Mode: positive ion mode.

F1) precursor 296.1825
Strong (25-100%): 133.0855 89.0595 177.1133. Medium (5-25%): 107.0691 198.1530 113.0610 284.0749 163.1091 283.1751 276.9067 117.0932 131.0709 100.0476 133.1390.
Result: Best ion formula, uncertain: C16H26NO4+. A better scan would help confirm this. Estimated probability 0.72. tR 178 s.
Peaks:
  131.0709 C6H11O3+
  113.0610 C6H9O2+
  107.0691 C4H11O3+

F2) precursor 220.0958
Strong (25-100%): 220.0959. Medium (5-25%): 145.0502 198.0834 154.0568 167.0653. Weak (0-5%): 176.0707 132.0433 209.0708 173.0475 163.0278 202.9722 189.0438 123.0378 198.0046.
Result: Best ion formula, uncertain: C12H14NO3+. A better scan would help confirm this. tR 145 s.

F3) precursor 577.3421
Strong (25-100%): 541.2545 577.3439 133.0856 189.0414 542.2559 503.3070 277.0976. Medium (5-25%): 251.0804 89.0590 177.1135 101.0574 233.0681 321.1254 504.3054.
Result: Best ion formula, uncertain: C25H53O14+. A better scan would help confirm this. tR 167 s.

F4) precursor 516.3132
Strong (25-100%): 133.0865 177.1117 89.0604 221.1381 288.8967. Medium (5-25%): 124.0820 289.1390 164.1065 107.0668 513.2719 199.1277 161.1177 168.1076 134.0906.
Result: By mass alone: 89.0604 C4H9O2+. tR 211 s.

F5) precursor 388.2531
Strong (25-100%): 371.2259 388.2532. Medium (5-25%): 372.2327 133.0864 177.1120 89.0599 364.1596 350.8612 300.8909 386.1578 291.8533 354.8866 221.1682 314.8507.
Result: Best ion formula, uncertain: C16H38NO9+. Another ion of the same compound would help confirm this. Estimated probability 0.62. tR 151 s.
Peaks:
  388.2532 C16H38NO9+ (precursor)
  371.2259 C16H35O9+ (NH3 lost)
  177.1120 C8H17O4+
  133.0864 C6H13O3+
  89.0599 C4H9O2+

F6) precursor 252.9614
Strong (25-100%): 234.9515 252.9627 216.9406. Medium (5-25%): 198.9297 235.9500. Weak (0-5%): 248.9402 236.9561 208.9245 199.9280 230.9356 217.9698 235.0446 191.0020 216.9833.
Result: Reads as inorganic or metal-containing ion. Estimated probability 0.80. tR 179 s.

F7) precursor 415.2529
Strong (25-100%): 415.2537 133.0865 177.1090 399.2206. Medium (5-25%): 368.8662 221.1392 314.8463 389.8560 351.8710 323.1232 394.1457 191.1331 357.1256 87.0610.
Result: Unassigned. tR 158 s.

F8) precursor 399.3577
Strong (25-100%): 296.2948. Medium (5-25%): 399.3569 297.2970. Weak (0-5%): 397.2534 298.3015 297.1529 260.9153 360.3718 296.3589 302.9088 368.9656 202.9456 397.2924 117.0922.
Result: [M+H]+ of C23H46N2O3; probably pendecamaine, CCCCCCCCCCCCCCCC(=O)NCCC[N+](C)(C)CC(=O)[O-] or a near isomer. Likely class: Carboxylic acids and derivatives. Estimated probability 0.80. tR 351 s.
Peaks:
  399.3569 C23H47N2O3+ (precursor)
  296.2948 C19H38NO+
Ranked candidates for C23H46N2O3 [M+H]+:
  pendecamaine, CCCCCCCCCCCCCCCC(=O)NCCC[N+](C)(C)CC(=O)[O-] (80%)
  other (20%)

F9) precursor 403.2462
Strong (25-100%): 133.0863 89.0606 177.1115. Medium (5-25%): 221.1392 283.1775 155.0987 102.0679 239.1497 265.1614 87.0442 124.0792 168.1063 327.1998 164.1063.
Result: By mass alone: 89.0606 C4H9O2+, 87.0442 C4H7O2+. tR 218 s.

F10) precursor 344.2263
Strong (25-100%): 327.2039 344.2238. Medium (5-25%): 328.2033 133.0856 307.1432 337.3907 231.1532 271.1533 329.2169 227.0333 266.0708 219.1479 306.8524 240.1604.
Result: C14H30O8, seen as [M+NH4]+; assigned to heptaethylene glycol, OCCOCCOCCOCCOCCOCCOCCO. Likely class: Organooxygen compounds. A better scan would help confirm this. Estimated probability 0.91. tR 143 s.
Peaks:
  327.2039 C14H31O8+ (NH3 lost)
  240.1604 C13H22NO3+
  133.0856 C6H13O3+
Ranked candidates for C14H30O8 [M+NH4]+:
  heptaethylene glycol, OCCOCCOCCOCCOCCOCCOCCO (91%)
  other (9%)

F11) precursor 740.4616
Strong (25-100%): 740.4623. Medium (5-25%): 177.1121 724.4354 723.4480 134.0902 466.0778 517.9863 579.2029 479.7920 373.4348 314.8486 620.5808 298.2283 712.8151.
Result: Best ion formula, uncertain: C32H70NO17+. A better scan would help confirm this. tR 190 s.

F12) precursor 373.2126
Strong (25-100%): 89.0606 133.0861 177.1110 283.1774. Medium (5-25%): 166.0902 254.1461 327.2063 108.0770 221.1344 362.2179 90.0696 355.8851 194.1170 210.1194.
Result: Mass differences fit CH2O2 to 327.2063. By mass alone: 89.0606 C4H9O2+. tR 190 s.

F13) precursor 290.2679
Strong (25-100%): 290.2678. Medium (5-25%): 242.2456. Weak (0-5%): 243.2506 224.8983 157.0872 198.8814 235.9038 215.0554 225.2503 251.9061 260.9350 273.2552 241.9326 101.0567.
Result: Composition C16H36NO3+; not identified further. A better scan would help confirm this. Estimated probability 0.93. tR 284 s.
Peaks:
  290.2678 C16H36NO3+ (precursor)
  242.2456 C15H32NO+ (CH4O2 lost)

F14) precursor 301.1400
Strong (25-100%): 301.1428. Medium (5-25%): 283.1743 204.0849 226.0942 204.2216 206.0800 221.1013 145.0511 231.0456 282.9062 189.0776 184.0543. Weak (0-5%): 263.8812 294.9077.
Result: Best ion formula, uncertain: C16H22NaO4+. Another ion of the same compound would help confirm this. tR 160 s.

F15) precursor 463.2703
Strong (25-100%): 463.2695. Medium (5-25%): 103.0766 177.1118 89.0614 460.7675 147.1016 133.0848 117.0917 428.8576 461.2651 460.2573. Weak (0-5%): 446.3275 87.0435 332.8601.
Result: By mass alone: 89.0614 C4H9O2+, 87.0435 C4H7O2+. tR 256 s.

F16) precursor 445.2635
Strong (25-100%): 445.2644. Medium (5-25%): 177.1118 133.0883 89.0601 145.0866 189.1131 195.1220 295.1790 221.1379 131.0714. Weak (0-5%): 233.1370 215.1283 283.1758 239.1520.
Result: C19H41O11+; most likely C19H40O11 as [M+H]+. No structure assigned. Estimated probability 0.89. tR 151 s.
Peaks:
  445.2644 C19H41O11+ (precursor)
  283.1758 C12H27O7+
  239.1520 C10H23O6+
  233.1370 C11H21O5+
  221.1379 C10H21O5+
  215.1283 C11H19O4+
  195.1220 C8H19O5+
  189.1131 C9H17O4+
  177.1118 C8H17O4+
  145.0866 C7H13O3+
  131.0714 C6H11O3+
  89.0601 C4H9O2+

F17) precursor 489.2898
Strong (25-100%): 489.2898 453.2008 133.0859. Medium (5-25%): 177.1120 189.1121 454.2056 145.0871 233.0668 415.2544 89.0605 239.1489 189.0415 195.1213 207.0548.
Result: C21H45O12+; most likely C21H44O12 as [M+H]+. No structure assigned. A better scan would help confirm this. Estimated probability 0.87. tR 156 s.
Peaks:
  489.2898 C21H45O12+ (precursor)
  415.2544 C18H39O10+ (C3H6O2 lost)
  239.1489 C10H23O6+
  233.0668 C9H13O7+
  195.1213 C8H19O5+
  189.1121 C9H17O4+
  189.0415 C7H9O6+
  177.1120 C8H17O4+
  145.0871 C7H13O3+
  133.0859 C6H13O3+
  89.0605 C4H9O2+

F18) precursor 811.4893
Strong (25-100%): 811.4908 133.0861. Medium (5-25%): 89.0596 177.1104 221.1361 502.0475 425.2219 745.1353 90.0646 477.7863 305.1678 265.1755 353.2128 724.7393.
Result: Best ion formula, uncertain: C36H75O19+. Estimated probability 0.56. tR 197 s.
Peaks:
  811.4908 C36H75O19+ (precursor)
  353.2128 C23H29O3+
  221.1361 C10H21O5+
  177.1104 C8H17O4+
  133.0861 C6H13O3+
  89.0596 C4H9O2+
Ranked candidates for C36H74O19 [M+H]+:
  OCCOCCOCCOCCOCCOCCOCCOCCOCCOCCOCCOCCOCCOCCOCCOCCOCCOCCO (38%)
  other (62%)

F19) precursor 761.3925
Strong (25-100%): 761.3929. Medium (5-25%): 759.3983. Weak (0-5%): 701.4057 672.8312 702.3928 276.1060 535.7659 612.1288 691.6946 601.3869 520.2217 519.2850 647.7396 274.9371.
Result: Best ion formula, uncertain: C32H66KO17+. Another ion of the same compound would help confirm this. tR 190 s.

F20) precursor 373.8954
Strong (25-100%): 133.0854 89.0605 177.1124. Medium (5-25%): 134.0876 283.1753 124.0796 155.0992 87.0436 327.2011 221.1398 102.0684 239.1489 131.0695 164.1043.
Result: By mass alone: 89.0605 C4H9O2+, 87.0436 C4H7O2+. tR 213 s.

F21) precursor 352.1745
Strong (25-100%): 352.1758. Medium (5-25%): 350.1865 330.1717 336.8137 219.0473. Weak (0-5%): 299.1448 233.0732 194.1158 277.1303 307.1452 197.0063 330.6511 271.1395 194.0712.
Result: Best ion formula, uncertain: C16H27NNaO6+. tR 175 s.

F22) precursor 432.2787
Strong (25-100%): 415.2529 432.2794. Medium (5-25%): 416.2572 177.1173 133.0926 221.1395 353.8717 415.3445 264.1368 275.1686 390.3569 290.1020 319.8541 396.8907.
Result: Best ion formula, uncertain: C18H42NO10+. Another ion of the same compound would help confirm this. Estimated probability 0.61. tR 158 s.
Peaks:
  432.2794 C18H42NO10+ (precursor)
  415.2529 C18H39O10+ (NH3 lost)
  221.1395 C10H21O5+

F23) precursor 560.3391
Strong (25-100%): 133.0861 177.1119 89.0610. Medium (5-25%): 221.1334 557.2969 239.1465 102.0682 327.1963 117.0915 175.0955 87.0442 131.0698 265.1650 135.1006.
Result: By mass alone: 135.1006 C6H15O3+, 89.0610 C4H9O2+, 87.0442 C4H7O2+. tR 215 s.

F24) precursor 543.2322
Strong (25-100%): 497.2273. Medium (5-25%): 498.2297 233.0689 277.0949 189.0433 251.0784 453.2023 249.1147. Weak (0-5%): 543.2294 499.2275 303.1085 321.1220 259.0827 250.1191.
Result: Candidate ion formulas, none certain: C28H35N2O9+ 0.34. Mass differences fit CH2O2 to 497.2273. tR 162 s.

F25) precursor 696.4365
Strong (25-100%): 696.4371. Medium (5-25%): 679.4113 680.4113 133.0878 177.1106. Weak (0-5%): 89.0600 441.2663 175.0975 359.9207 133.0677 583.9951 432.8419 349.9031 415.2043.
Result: Best ion formula, uncertain: C30H66NO16+. Estimated probability 0.75. tR 186 s.
Peaks:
  696.4371 C30H66NO16+ (precursor)
  680.4113 C29H62NO16+ (CH4 lost)
  679.4113 C30H63O16+ (NH3 lost)
  177.1106 C8H17O4+
  175.0975 C8H15O4+
  133.0878 C6H13O3+
  89.0600 C4H9O2+

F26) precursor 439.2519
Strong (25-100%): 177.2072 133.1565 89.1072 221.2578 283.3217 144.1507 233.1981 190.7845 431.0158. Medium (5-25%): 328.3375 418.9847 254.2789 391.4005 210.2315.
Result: By mass alone: 144.1507 C7H18N3+, 89.1072 C4H13N2+. tR 200 s.

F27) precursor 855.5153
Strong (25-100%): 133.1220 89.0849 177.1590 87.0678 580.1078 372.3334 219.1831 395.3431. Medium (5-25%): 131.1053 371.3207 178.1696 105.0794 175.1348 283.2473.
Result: Best ion formula, uncertain: C38H79O20+. A better scan would help confirm this. tR 199 s.

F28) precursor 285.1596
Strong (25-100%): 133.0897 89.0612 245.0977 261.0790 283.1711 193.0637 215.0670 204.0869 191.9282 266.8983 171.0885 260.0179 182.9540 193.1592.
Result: Composition C17H21N2O2+; not identified further. A better scan would help confirm this. Some main peaks are unassigned, so the spectrum may be mixed. tR 174 s.

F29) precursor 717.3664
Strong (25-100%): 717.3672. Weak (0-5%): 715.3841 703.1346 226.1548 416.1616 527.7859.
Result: Best ion formula, uncertain: C30H62KO16+. Another ion of the same compound would help confirm this. tR 185 s.

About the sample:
Source: Homo sapiens
MS platform: maXis
Study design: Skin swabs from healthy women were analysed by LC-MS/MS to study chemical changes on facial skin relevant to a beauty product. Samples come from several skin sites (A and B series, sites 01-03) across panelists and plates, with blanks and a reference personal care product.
This injection: method: C18 reverse phase, ESI positive, maXis; material: facial skin swab; extract: ethanol-water 1:1; clinical group: healthy
Data set: Shiseido skin samples
Keywords: skin, beauty products
